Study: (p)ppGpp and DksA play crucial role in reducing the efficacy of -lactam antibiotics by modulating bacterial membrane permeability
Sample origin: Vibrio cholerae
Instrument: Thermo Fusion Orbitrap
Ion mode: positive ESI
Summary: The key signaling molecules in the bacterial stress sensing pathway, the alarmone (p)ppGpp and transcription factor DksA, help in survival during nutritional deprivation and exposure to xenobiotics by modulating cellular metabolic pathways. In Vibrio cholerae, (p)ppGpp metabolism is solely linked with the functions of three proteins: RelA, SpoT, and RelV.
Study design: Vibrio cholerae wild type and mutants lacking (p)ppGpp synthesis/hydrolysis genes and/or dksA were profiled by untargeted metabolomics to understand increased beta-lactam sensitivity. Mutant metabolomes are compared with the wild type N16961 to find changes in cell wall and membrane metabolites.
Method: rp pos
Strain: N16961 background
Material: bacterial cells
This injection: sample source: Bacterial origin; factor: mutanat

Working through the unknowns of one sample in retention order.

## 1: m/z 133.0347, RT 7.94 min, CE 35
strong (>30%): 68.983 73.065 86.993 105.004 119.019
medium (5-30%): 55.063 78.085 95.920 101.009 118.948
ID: Probably not a sample metabolite as such: magnesium adduct ion, MgC3H9O4+. The spectrum may be mixed.

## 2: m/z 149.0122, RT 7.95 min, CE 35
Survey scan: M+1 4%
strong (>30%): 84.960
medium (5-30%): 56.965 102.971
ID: Probably not a sample metabolite as such: calcium adduct ion, CaC3H9O4+.

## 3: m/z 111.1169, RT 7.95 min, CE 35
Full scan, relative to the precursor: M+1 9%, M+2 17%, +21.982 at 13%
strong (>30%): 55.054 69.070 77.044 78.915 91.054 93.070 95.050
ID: Composition C8H15+; not identified further.

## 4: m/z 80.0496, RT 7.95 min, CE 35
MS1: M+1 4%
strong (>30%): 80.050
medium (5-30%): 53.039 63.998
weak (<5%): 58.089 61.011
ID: Ion formula probably C5H6N+.

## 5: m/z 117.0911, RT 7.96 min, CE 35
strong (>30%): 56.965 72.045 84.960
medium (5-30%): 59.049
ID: C6H13O2+; most likely C6H12O2 as [M+H]+. No structure assigned. Much of the strong signal is not assigned to this ion. The spectrum may be mixed.

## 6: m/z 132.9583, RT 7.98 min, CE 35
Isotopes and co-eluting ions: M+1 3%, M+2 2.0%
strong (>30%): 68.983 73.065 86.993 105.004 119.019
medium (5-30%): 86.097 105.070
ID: No annotation.

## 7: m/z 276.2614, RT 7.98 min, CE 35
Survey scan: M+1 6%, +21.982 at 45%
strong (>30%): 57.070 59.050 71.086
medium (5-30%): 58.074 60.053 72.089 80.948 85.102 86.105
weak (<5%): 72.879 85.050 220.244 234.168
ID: C16H35O3+; most likely C16H34O3 as [M+H]+. No structure assigned. The selected precursor is its M+1 isotope peak.

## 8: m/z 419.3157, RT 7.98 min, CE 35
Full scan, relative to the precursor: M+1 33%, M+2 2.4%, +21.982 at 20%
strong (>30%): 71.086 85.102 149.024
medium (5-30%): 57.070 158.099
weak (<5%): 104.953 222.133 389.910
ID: Candidate ion formulas, none certain: C26H43O4+ (score 0.85, explains 66%). The first would be C26H42O4 as [M+H]+. Assuming C26H43O4+: main product ions: 149.024 C8H5O3+, 85.102 C6H13+, 71.086 C5H11+, 57.070 C4H9+.

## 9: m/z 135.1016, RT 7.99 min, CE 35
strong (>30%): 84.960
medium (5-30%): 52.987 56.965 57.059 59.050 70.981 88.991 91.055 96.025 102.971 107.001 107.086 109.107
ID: Ion formula probably C6H15O3+. Much of the strong signal is not assigned to this ion. The spectrum may be mixed.

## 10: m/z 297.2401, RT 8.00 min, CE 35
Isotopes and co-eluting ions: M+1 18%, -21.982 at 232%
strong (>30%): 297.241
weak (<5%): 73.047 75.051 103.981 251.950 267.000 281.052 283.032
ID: Composition C16H34NaO3+; not identified further. This ion alone may not settle the call.

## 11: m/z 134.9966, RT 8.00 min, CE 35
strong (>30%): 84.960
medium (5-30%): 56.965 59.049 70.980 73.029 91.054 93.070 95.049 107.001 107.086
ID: Likely metal adduct ion. The spectrum may be mixed.

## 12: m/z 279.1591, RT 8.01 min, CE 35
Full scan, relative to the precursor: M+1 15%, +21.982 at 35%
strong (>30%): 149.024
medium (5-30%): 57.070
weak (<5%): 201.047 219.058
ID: [M+H]+ of C16H22O4; probably Dibutyl phthalate, CCCCOC(=O)c1ccccc1C(=O)OCCCC or a near isomer.
Structure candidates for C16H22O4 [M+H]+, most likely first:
- Dibutyl phthalate, CCCCOC(=O)c1ccccc1C(=O)OCCCC, p=0.82
- Diisobutyl phthalate, CC(C)COC(=O)c1ccccc1C(=O)OCC(C)C, p=0.06
- none of these, p=0.12
Peak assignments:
- 57.070 = C4H9+
- 149.024 = C8H5O3+

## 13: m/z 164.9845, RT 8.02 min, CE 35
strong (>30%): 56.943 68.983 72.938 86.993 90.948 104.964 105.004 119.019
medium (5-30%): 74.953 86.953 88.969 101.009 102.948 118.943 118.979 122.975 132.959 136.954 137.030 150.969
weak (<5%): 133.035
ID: Likely inorganic or metal-containing ion.

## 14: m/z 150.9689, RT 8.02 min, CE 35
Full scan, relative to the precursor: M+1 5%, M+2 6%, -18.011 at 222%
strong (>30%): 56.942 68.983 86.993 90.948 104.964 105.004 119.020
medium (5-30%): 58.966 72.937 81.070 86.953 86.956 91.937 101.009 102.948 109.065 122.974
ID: Probably not a sample metabolite as such: iron adduct ion, FeC2H7O4+.

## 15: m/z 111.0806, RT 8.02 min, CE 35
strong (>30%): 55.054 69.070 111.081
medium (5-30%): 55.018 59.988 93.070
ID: Composition C7H11O+; not identified further. The spectrum may be mixed.
Structure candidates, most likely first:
- 5-propyloxolan-2-one, CCCC1CCC(=O)O1 as [M+H-H2O]+, p=0.27
- 1-(4-methylcyclobut-2-en-1-yl)ethanone, CC(=O)C1C=CC1C as [M+H]+, p=0.05
- 1-(3-methylcyclobut-2-en-1-yl)ethanone, CC(=O)C1C=C(C)C1 as [M+H]+, p=0.05
- none of these, p=0.63
Peak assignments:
- 55.018 = C3H3O+ (C4H8 lost)
- 55.054 = C4H7+ (C3H4O lost)
- 69.070 = C5H9+ (C2H2O lost)
- 93.070 = C7H9+ (H2O lost)
- 111.081 = precursor
